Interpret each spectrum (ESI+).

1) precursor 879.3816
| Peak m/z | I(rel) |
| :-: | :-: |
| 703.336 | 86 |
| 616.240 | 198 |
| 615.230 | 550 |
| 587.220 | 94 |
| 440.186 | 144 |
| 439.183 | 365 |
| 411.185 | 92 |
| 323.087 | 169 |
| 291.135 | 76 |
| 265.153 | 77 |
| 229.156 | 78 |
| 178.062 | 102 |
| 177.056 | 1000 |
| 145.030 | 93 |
Tentative composition C48H55N4O12+. Elutes at 278 s.
Fragment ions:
- 616.240 C31H38NO12+
- 587.220 C36H31N2O6+
- 291.135 C15H19N2O4+
- 229.156 C11H21N2O3+
- 177.056 C13H7N+•

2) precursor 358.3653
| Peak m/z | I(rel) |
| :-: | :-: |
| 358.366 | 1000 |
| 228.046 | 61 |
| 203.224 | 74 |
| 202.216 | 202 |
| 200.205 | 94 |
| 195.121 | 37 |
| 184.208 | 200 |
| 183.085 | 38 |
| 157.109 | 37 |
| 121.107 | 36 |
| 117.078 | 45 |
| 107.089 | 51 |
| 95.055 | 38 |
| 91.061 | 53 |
Tentative composition C22H48NO2+. Elutes at 284 s.

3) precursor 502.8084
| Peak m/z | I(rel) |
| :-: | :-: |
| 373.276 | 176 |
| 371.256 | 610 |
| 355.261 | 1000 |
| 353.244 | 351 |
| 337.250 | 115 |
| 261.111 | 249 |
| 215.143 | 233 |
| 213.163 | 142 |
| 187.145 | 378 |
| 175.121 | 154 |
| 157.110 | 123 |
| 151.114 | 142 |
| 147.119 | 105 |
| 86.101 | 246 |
No confident formula. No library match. Elutes at 293 s.

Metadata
Species: Mus musculus
Mass spectrometer: maXis 4G
Sample metadata: extract: methanol-water (7:3); treatment: taurocholic acid gavage; material: feces
Dataset: Bile acids gavage experiment
Tags: bile acids, mice
